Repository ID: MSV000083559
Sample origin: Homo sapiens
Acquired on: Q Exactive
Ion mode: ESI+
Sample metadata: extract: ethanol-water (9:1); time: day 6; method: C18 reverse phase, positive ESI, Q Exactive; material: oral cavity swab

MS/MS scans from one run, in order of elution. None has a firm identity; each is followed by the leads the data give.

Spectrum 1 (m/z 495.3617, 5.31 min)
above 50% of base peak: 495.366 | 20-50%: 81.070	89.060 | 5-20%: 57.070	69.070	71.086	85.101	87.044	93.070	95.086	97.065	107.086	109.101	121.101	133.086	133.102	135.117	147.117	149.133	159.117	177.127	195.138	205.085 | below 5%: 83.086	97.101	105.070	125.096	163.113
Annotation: Ion formula probably C27H52NaO6+.
Peaks:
  495.366 = precursor
  195.138 = C12H19O2+
  177.127 = C12H17O+
  163.113 = C11H15O+
  159.117 = C12H15+
  149.133 = C11H17+
  147.117 = C11H15+
  135.117 = C10H15+
  133.102 = C10H13+
  109.101 = C8H13+
  107.086 = C8H11+
  105.070 = C8H9+
  97.101 = C7H13+
  97.065 = C6H9O+
  95.086 = C7H11+
  93.070 = C7H9+
  87.044 = C4H7O2+
  85.101 = C6H13+
  83.086 = C6H11+
  81.070 = C6H9+
  71.086 = C5H11+
  69.070 = C5H9+
  57.070 = C4H9+

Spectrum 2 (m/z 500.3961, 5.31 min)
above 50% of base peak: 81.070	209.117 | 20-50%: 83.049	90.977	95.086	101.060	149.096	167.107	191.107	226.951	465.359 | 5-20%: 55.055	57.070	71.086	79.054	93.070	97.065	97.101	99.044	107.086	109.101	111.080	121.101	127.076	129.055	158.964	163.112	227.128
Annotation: Likely formula C28H50O6 ([M+NH4]+, ion C28H54NO6+). A better scan would help confirm this.
Peaks:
  465.359 = C28H49O5+
  227.128 = C12H19O4+
  209.117 = C12H17O3+
  191.107 = C12H15O2+
  167.107 = C10H15O2+
  163.112 = C11H15O+
  149.096 = C10H13O+
  129.055 = C6H9O3+
  127.076 = C7H11O2+
  111.080 = C7H11O+
  109.101 = C8H13+
  107.086 = C8H11+
  101.060 = C5H9O2+
  99.044 = C5H7O2+
  97.101 = C7H13+
  97.065 = C6H9O+
  95.086 = C7H11+
  93.070 = C7H9+
  83.049 = C5H7O+
  81.070 = C6H9+
  79.054 = C6H7+
  71.086 = C5H11+
  57.070 = C4H9+
  55.055 = C4H7+

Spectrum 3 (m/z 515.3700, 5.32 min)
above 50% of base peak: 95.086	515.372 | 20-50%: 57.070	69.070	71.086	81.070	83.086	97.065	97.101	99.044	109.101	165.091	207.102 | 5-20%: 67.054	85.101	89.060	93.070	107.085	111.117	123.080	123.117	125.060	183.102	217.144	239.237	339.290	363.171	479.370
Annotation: Ion formula probably C30H52NaO5+. This spectrum alone may not be enough to confirm it.
Peaks:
  515.372 = precursor
  339.290 = C21H39O3+
  239.237 = C16H31O+
  217.144 = C11H21O4+
  207.102 = C12H15O3+
  183.102 = C10H15O3+
  165.091 = C10H13O2+
  125.060 = C7H9O2+
  123.117 = C9H15+
  111.117 = C8H15+
  109.101 = C8H13+
  107.085 = C8H11+
  99.044 = C5H7O2+
  97.101 = C7H13+
  97.065 = C6H9O+
  95.086 = C7H11+
  93.070 = C7H9+
  85.101 = C6H13+
  83.086 = C6H11+
  81.070 = C6H9+
  71.086 = C5H11+
  69.070 = C5H9+
  67.054 = C5H7+
  57.070 = C4H9+

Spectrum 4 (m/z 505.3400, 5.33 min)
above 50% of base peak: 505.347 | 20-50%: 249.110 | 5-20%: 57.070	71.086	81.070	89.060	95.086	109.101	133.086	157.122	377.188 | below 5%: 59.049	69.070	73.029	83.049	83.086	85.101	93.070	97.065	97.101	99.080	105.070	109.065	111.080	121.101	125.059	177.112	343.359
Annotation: Small ions: 109.101 C8H13+, 109.065 C7H9O+, 105.070 C8H9+, 97.101 C7H13+, 95.086 C7H11+, 93.070 C7H9+, 89.060 C4H9O2+, 85.101 C6H13+, 83.086 C6H11+, 81.070 C6H9+, 73.029 C3H5O2+, 71.086 C5H11+, 69.070 C5H9+, 59.049 C3H7O+, 57.070 C4H9+.

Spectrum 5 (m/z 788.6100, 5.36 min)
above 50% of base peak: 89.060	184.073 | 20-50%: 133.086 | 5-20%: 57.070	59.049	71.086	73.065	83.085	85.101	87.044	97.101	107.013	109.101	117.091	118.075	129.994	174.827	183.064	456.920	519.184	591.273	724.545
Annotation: Small ions: 109.101 C8H13+, 97.101 C7H13+, 89.060 C4H9O2+, 87.044 C4H7O2+, 85.101 C6H13+, 83.085 C6H11+, 71.086 C5H11+, 59.049 C3H7O+, 57.070 C4H9+.

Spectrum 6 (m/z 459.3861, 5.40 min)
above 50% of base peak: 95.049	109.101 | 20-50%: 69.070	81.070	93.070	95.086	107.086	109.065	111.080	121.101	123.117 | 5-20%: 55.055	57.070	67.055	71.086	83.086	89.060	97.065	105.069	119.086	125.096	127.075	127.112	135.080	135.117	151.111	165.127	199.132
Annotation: Ion formula probably C30H51O3+. This ion alone may not settle the call.
Peaks:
  199.132 = C11H19O3+
  165.127 = C11H17O+
  151.111 = C10H15O+
  135.117 = C10H15+
  127.112 = C8H15O+
  127.075 = C7H11O2+
  123.117 = C9H15+
  119.086 = C9H11+
  111.080 = C7H11O+
  109.101 = C8H13+
  109.065 = C7H9O+
  107.086 = C8H11+
  105.069 = C8H9+
  97.065 = C6H9O+
  95.086 = C7H11+
  95.049 = C6H7O+
  93.070 = C7H9+
  83.086 = C6H11+
  81.070 = C6H9+
  71.086 = C5H11+
  69.070 = C5H9+
  67.055 = C5H7+
  57.070 = C4H9+
  55.055 = C4H7+

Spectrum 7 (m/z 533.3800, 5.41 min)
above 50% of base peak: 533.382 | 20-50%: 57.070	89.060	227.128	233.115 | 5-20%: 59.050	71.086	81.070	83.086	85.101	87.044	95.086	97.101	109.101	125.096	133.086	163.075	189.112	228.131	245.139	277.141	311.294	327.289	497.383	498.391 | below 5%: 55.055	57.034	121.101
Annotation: Likely formula C30H54O6 ([M+Na]+, ion C30H54NaO6+). A better scan would help confirm this.
Peaks:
  533.382 = precursor
  327.289 = C20H39O3+
  311.294 = C20H39O2+
  277.141 = C14H22NaO4+
  245.139 = C12H21O5+
  233.115 = C12H18NaO3+
  227.128 = C12H19O4+
  189.112 = C9H17O4+
  163.075 = C10H11O2+
  109.101 = C8H13+
  97.101 = C7H13+
  95.086 = C7H11+
  87.044 = C4H7O2+
  85.101 = C6H13+
  83.086 = C6H11+
  81.070 = C6H9+
  71.086 = C5H11+
  59.050 = C3H7O+
  57.070 = C4H9+
  57.034 = C3H5O+
  55.055 = C4H7+

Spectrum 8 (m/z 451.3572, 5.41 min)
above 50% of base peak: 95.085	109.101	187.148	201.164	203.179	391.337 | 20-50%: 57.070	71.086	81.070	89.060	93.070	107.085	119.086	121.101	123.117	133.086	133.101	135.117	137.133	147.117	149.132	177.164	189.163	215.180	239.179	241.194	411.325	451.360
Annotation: [M+H-H2O]+ of C31H48O3, probably methyl betulonate, C=C(C)C1CCC2(C(=O)OC)CCC3(C)C(CCC4C5(C)CCC(=O)C(C)(C)C5CCC43C)C12. Class: Prenol lipids.
Peaks:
  451.360 = precursor
  411.325 = C28H43O2+
  391.337 = C29H43+
  241.194 = C18H25+
  239.179 = C18H23+
  215.180 = C16H23+
  203.179 = C15H23+
  201.164 = C15H21+
  189.163 = C14H21+
  187.148 = C14H19+
  177.164 = C13H21+
  149.132 = C11H17+
  147.117 = C11H15+
  137.133 = C10H17+
  135.117 = C10H15+
  133.101 = C10H13+
  123.117 = C9H15+
  119.086 = C9H11+
  109.101 = C8H13+
  107.085 = C8H11+
  95.085 = C7H11+
  93.070 = C7H9+
  81.070 = C6H9+
  71.086 = C5H11+
  57.070 = C4H9+
Chance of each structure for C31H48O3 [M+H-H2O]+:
  methyl betulonate, C=C(C)C1CCC2(C(=O)OC)CCC3(C)C(CCC4C5(C)CCC(=O)C(C)(C)C5CCC43C)C12, p=0.72
  none of these, p=0.28
